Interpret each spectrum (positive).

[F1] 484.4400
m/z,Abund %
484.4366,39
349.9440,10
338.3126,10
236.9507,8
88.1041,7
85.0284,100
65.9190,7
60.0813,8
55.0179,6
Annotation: Low-mass fragments fit 85.0284 C4H5O2+, 60.0813 C3H10N+, 55.0179 C3H3O+. Possible markers: 85.0284 (the acylcarnitine marker). No formula scored well. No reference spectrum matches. Retention time: 8.8 min.

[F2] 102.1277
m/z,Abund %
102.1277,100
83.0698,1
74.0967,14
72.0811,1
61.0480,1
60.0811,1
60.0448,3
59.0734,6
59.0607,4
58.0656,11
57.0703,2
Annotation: [M+H]+ of C6H15N, probably Triethylamine, CCN(CC)CC. Likely class: Organonitrogen compounds. (p = 0.79). Retention time: 11.7 min.
Chance of each structure for C6H15N [M+H]+: Triethylamine, CCN(CC)CC 0.79; other 0.21
Assigned peaks: 57.0703 C4H9+; 58.0656 C3H8N+; 60.0811 C3H10N+; 72.0811 C4H10N+; 74.0967 C4H12N+; 102.1277 C6H16N+ (precursor)

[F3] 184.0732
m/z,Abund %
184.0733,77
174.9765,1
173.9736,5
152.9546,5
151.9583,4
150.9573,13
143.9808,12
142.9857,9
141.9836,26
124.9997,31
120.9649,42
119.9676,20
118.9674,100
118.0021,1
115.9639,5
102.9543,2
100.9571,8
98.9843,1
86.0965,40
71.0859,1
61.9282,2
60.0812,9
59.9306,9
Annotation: Ion formula C5H15NO4P+; adduct and structure open. Some main peaks are unassigned, so the spectrum may be mixed. Retention time: 8.8 min.

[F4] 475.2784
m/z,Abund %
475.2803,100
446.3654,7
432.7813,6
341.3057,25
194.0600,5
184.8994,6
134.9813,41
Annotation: [M+Na]+ of C22H45O7P; a weak lead is CCCCCCCCCCCCCCCCCC(=O)OCC(O)COP(=O)(O)OC or something close to it. (p = 0.53). Retention time: 11.7 min.
Chance of each structure for C22H45O7P [M+Na]+: CCCCCCCCCCCCCCCCCC(=O)OCC(O)COP(=O)(O)OC 0.53; other 0.47
Assigned peaks: 134.9813 CH5NaO4P+; 341.3057 C21H41O3+; 475.2803 C22H45NaO7P+ (precursor)

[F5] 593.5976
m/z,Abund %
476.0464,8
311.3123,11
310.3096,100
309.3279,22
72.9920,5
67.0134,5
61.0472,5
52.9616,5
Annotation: Likely formula C38H76N2O2 ([M+H]+, ion C38H77N2O2+). This scan alone may not settle the call. (p = 0.75). Retention time: 8.9 min.
Chance of each structure for C38H76N2O2 [M+H]+: CCCCCCCCCCCCCCCCCC(=O)NCCNC(=O)CCCCCCCCCCCCCCCCC 0.46; CC(C)CCCCCCCCCCCCCCC(=O)NCCNC(=O)CCCCCCCCCCCCCCC(C)C 0.23; CCCCCCCCCCCCCCCC(C)C(=O)NCCNC(=O)C(C)CCCCCCCCCCCCCCC 0.03; other 0.28
Assigned peaks: 310.3096 C20H40NO+

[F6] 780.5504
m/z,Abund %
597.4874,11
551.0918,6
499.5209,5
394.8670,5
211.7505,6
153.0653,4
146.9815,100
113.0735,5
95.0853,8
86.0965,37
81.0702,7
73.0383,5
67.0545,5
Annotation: Likely formula C42H80NO8P ([M+Na]+, ion C42H80NNaO8P+). Likely class: Glycerophospholipids. (p = 0.75). Retention time: 11.7 min.
Assigned peaks: 67.0545 C5H7+; 81.0702 C6H9+; 86.0965 C5H12N+; 95.0853 C7H11+; 146.9815 C2H5NaO4P+

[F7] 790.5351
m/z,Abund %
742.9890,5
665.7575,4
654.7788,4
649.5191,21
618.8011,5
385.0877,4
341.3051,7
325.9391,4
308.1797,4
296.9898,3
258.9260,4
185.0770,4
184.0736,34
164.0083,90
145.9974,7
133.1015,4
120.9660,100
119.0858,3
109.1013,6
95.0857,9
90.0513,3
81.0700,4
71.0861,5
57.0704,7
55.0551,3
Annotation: Best ion formula, uncertain: C43H78NNaO8P+. Likely class: Glycerophospholipids. (p = 0.58). Retention time: 11.8 min.
Assigned peaks: 57.0704 C4H9+; 71.0861 C5H11+; 95.0857 C7H11+; 109.1013 C8H13+; 133.1015 C10H13+; 145.9974 C2H6NNaO3P+; 164.0083 C2H8NNaO4P+; 341.3051 C21H41O3+

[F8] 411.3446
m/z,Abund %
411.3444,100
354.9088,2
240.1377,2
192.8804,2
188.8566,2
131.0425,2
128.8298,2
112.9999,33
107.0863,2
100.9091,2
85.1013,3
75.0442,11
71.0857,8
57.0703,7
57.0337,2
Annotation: Low-mass fragments fit 85.1013 C6H13+, 75.0442 C3H7O2+, 71.0857 C5H11+, 57.0703 C4H9+, 57.0337 C3H5O+. Ranked ion formulas (unconfirmed): C23H48NaO4+ (score 0.11, explains 61%). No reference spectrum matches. Retention time: 8.8 min.

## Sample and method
Sample origin: Mus musculus
Instrument: Q Exactive
Extract: methanol-water (1:1)
Method: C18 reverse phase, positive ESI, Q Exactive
Sex: female
Material: vagina
Title: ABX 3D Mouse Plates 17-21
